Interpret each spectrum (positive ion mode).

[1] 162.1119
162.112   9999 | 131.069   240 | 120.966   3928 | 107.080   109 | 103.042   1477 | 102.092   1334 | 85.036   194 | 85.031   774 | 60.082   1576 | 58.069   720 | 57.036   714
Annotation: Composition C7H16NO3+; not identified further. This scan alone may not settle the call. Observed at 0.4 min.

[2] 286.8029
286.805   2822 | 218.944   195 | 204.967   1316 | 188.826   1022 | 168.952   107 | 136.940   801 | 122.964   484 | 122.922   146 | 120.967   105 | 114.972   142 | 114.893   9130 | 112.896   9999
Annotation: Reads as inorganic or metal-containing ion. Observed at 0.4 min.

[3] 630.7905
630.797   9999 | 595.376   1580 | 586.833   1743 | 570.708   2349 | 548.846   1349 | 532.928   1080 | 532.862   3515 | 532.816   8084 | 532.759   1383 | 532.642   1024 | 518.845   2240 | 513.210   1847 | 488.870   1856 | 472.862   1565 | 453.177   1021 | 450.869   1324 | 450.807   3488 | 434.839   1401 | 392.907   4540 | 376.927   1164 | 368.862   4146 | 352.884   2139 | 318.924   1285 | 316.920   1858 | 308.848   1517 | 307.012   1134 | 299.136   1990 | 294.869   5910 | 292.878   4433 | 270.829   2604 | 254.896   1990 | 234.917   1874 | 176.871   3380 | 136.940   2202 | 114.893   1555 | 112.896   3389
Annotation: Reads as inorganic or metal-containing ion. Observed at 0.4 min.

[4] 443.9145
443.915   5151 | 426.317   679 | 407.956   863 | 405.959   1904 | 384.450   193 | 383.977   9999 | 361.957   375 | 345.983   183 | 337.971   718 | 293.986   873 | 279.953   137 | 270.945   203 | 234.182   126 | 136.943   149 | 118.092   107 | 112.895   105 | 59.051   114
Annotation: Reads as inorganic or metal-containing ion. Observed at 0.5 min.

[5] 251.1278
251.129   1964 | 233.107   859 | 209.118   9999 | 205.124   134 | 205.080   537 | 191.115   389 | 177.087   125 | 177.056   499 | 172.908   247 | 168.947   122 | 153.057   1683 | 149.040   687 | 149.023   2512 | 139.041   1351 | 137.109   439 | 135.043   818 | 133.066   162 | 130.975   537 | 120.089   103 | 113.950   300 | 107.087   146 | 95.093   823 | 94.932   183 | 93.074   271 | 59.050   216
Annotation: Ion formula probably C14H19O4+. This spectrum alone may not be enough to confirm it. Observed at 0.5 min.
Annotated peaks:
251.129 = C14H19O4+ precursor
209.118 = C12H17O3+ (C2H2O lost)
177.056 = C10H9O3+ (C4H10O lost)
149.023 = C8H5O3+ (C6H14O lost)

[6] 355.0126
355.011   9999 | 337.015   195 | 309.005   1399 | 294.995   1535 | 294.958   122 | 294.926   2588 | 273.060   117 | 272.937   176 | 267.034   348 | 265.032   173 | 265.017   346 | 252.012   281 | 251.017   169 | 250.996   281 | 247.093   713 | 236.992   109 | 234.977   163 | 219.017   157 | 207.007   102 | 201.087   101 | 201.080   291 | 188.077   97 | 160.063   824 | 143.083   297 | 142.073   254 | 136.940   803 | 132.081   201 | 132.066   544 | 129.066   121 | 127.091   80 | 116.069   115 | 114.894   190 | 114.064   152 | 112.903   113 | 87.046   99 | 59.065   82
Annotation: Low-mass fragments fit 132.081 C9H10N+, 132.066 C5H10NO3+. Observed at 0.5 min.

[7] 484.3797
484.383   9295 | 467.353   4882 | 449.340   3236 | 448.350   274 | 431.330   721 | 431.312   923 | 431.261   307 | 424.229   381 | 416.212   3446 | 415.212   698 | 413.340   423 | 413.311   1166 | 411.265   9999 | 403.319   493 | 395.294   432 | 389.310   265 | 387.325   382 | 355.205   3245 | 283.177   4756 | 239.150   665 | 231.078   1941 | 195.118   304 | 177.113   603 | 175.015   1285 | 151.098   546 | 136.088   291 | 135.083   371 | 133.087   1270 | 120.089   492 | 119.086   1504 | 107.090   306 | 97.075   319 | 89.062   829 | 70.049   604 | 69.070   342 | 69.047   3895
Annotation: Low-mass fragments fit 133.087 C6H13O3+, 119.086 C9H11+. Observed at 0.6 min.

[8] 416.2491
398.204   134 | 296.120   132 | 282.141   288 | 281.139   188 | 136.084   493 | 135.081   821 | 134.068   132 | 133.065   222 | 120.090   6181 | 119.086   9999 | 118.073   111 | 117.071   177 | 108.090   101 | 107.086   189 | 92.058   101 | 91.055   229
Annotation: Low-mass fragments fit 119.086 C9H11+. Observed at 0.7 min.

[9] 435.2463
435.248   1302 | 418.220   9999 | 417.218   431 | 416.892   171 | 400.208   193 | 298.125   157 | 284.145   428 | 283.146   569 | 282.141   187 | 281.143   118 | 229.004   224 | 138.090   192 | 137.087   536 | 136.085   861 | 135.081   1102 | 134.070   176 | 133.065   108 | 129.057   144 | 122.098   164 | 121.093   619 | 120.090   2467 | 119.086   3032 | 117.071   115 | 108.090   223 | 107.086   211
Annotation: Low-mass fragments fit 135.081 C9H11O+, 119.086 C9H11+. Observed at 0.7 min.

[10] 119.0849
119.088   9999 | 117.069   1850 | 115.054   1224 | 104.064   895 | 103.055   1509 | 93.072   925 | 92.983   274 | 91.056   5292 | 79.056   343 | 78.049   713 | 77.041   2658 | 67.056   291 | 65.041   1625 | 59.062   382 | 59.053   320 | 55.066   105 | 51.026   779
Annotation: Low-mass fragments fit 103.055 C8H7+. Observed at 0.8 min.

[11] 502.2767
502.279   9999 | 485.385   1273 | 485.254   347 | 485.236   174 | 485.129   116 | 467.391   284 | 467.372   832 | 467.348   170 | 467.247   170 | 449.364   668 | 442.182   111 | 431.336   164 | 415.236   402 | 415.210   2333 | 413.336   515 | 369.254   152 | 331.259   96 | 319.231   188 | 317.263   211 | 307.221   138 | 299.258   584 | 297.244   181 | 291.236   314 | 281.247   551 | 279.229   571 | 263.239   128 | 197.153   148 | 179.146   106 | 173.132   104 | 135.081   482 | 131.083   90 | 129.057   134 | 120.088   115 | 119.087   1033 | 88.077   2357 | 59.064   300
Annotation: Losses from the precursor: NH3 to 485.254. Low-mass fragments fit 135.081 C9H11O+, 119.087 C9H11+. Observed at 0.8 min.

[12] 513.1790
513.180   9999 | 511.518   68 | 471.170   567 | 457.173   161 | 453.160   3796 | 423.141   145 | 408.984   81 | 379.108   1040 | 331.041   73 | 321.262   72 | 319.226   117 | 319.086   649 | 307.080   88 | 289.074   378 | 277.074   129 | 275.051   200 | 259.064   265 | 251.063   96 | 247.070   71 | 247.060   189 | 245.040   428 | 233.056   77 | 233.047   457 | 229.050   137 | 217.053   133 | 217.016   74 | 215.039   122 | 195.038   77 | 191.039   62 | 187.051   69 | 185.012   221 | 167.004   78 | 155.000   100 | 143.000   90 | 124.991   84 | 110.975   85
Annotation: Losses from the precursor: C2H2O to 471.170, C2H4O2 to 453.160. Observed at 0.9 min.

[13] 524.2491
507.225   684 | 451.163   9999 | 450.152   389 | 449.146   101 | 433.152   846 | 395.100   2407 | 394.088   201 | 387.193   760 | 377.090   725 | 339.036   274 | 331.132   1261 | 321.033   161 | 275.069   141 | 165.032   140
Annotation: Unknown. Observed at 0.9 min.

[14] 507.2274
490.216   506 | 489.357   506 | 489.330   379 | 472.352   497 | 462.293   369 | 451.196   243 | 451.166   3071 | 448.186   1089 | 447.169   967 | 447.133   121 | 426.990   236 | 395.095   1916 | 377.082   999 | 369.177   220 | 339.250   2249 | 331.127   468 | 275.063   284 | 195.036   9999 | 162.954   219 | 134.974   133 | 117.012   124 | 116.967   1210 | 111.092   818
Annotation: Losses from the precursor: C4H8 to 451.166. Low-mass fragments fit 111.092 C6H11N2+. Observed at 1.0 min.

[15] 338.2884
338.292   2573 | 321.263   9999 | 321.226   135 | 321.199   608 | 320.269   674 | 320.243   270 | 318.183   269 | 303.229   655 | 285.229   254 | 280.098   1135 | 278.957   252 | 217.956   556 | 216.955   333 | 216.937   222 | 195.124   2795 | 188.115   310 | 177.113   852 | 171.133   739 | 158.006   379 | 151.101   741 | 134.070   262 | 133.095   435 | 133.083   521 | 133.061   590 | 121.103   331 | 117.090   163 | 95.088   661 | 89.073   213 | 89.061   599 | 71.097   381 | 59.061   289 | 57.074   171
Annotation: Losses from the precursor: NH3 to 321.263. Low-mass fragments fit 89.061 C4H9O2+. Observed at 1.0 min.

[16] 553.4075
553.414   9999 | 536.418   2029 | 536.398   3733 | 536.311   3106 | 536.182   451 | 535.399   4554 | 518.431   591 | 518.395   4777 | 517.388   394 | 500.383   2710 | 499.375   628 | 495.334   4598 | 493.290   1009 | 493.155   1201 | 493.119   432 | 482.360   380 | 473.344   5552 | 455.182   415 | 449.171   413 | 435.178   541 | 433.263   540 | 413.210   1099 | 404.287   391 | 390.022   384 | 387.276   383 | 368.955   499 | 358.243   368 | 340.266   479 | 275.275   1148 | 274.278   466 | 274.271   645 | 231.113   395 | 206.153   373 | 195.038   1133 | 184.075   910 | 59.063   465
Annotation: Losses from the precursor: H2O to 535.399. Observed at 1.1 min.

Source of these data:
Method: positive ion mode
Run type: pooled QC
Dataset: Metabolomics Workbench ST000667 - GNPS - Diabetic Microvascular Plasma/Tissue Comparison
Tags: Metabolomics Workbench, ST000667, MS analysis
